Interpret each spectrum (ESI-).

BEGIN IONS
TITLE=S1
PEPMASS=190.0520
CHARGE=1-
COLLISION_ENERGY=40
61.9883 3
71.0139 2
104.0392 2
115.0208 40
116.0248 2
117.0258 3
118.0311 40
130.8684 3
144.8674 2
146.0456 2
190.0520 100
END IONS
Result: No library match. No confident formula. Precursor loses C2H5NO2 to 115.0208. Low-mass fragments fit 71.0139 C3H3O2-. Retention 2.8 min.

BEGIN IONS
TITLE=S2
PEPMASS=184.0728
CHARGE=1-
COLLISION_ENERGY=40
74.0248 78 C2H4NO2- (loss of C5H6N2O)
113.0719 100 C5H9N2O- (loss of C2HNO2)
123.8950 57
126.0211 15
135.8254 13
157.0623 28 C6H9N2O3- (loss of HCN)
END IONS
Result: Likely formula C7H11N3O3 ([M-H]-, ion C7H10N3O3-). Retention 2.9 min.
Ranked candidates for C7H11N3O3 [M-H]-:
  0.06 N#CC(N)CCC(=O)NCC(=O)O (in silico)
  0.04 2-amino-5-(cyanomethylamino)-5-oxopentanoic acid, N#CCNC(=O)CCC(N)C(=O)O
  0.03 CC(C(=O)NCC(=O)O)N(C)C#N (in silico)
  0.87 other

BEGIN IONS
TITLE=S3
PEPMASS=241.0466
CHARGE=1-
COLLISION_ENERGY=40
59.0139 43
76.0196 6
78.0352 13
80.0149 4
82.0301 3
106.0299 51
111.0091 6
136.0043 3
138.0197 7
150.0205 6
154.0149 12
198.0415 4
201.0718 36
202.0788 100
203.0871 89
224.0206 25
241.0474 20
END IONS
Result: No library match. No confident formula. Precursor loses NH3 to 224.0206. Low-mass fragments fit 154.0149 C6H4NO4-, 111.0091 C5H3O3-, 78.0352 C5H4N-, 59.0139 C2H3O2-. Retention 2.9 min.

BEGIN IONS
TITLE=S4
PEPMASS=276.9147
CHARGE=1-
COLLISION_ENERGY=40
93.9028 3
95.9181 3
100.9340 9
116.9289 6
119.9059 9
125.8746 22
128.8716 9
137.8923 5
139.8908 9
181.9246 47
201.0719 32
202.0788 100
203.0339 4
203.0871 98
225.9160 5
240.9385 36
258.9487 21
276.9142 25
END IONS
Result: Reads as inorganic or metal-containing ion. Retention 2.7 min.

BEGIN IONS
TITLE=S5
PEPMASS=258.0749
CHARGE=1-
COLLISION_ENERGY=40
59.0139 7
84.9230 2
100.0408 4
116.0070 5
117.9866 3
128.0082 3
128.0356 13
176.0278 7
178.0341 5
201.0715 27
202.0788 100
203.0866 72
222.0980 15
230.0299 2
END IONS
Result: The ion is C8H17ClNO6-. Another ion of the same compound would help confirm this. Some main peaks are unassigned, so the spectrum may be mixed. Retention 2.7 min.

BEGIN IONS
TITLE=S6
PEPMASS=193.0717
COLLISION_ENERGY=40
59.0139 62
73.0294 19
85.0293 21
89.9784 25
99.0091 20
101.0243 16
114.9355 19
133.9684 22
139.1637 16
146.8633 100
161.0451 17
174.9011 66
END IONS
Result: Likely formula C7H14O6 ([M-H]-, ion C7H13O6-). The spectrum may be mixed. Retention 3.0 min.

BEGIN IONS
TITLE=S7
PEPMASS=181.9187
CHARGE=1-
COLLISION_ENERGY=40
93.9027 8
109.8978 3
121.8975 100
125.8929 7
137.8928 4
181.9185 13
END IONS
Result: Reads as inorganic or metal-containing ion. Retention 2.8 min.

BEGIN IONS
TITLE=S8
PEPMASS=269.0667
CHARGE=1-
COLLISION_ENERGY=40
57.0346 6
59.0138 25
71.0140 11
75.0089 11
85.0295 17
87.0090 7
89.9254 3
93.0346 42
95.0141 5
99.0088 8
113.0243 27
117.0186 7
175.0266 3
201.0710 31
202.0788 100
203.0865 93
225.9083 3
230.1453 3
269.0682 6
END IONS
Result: The ion is C12H13O7-. Some main peaks are unassigned, so the spectrum may be mixed. Retention 2.7 min.

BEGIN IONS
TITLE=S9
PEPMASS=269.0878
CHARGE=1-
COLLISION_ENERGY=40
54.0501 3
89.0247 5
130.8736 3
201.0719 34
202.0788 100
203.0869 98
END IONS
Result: Ion formula probably C9H17O9-. Another ion of the same compound would help confirm this. Some main peaks are unassigned, so the spectrum may be mixed. Retention 2.9 min.

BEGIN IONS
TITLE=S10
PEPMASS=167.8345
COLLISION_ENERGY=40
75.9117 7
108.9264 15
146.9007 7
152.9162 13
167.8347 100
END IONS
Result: Reads as inorganic or metal-containing ion. Retention 3.0 min.

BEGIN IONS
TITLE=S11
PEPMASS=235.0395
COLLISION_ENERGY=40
59.0139 100 C2H3O2- (loss of C5H8N2O3S)
87.9829 3
131.9728 7
175.9626 5
201.0716 2
202.0788 9
203.0865 7
235.0394 8 C7H11N2O5S- (precursor)
END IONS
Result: Ion formula probably C7H11N2O5S-. The spectrum may be mixed. Retention 3.0 min.

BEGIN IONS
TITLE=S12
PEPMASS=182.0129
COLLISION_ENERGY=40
74.0249 5 C2H4NO2- (loss of C2H4O3S)
79.9575 31
80.9651 11 HO3S- (loss of C4H7NO2)
106.9805 17 C2H3O3S- (loss of C2H5NO2)
109.8973 3
121.8974 37
124.0075 39 C2H6NO3S- taurine
125.8923 3
152.0026 12 C3H6NO4S- (loss of CH2O)
182.0129 100 C4H8NO5S- (precursor)
END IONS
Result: [M-H]- of C4H9NO5S, probably N-Glycolyltaurine, O=C(CO)NCCS(=O)(=O)O. Retention 3.0 min.
Ranked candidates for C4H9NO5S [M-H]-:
  0.84 N-Glycolyltaurine, O=C(CO)NCCS(=O)(=O)O
  0.16 other

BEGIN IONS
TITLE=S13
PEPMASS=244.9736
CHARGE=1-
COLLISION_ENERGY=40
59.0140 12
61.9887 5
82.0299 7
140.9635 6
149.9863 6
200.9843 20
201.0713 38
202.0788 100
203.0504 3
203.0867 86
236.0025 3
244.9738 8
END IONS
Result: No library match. No confident formula. Precursor loses CO2 to 200.9843. Retention 2.7 min.

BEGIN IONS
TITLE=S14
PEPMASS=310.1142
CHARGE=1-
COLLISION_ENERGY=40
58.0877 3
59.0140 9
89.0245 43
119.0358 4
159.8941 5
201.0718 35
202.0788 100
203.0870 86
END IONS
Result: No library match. No confident formula. Low-mass fragments fit 89.0245 C3H5O3-, 59.0140 C2H3O2-. Retention 2.8 min.

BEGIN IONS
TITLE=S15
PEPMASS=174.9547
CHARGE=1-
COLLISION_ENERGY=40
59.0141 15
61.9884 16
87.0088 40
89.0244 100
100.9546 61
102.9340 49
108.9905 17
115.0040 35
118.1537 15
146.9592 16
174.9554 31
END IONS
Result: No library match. No confident formula. Precursor loses CO to 146.9592, C2H2O3 to 100.9546. Retention 2.8 min.

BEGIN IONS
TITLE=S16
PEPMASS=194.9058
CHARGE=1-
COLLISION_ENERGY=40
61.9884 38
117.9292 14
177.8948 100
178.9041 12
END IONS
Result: Reads as inorganic or metal-containing ion. Retention 3.0 min.

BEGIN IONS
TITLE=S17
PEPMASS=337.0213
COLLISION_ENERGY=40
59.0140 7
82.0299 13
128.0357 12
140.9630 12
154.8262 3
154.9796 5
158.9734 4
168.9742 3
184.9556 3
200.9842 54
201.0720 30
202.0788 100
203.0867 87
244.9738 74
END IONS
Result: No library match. No confident formula. Low-mass fragments fit 128.0357 C5H6NO3-, 82.0299 C4H4NO-, 59.0140 C2H3O2-. Retention 2.7 min.

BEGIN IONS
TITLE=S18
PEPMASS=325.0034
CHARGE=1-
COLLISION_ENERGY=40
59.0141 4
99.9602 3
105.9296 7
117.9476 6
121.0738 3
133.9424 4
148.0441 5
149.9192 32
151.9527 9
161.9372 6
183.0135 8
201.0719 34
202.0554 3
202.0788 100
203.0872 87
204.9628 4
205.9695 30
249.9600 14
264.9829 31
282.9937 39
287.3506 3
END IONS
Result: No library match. No confident formula. Precursor loses C2H2O to 282.9937, C2H4O2 to 264.9829. Retention 2.7 min.

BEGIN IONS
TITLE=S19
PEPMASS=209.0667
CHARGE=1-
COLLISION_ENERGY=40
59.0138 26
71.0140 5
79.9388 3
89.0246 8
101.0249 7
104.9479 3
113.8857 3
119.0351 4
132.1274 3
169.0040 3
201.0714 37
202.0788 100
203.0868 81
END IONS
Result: Likely formula C7H14O7 ([M-H]-, ion C7H13O7-). Some main peaks are unassigned, so the spectrum may be mixed. Retention 2.9 min.

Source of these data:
MS platform: Thermo Orbitrap Exploris 120
Preparation in this study: Colon (25 mg) homogenised in cold 80% methanol, dried, reconstituted; HILIC ( Premier ZHILIC) on Orbitrap Exploris 120, negative ESI, m/z 70-1050, pooled QC runs.
Run type: pooled QC
Sample: material: Colon; chromatography: HILIC; Premier ZHILIC column (2.1 × 100 mm, 1.7 μm)
Project: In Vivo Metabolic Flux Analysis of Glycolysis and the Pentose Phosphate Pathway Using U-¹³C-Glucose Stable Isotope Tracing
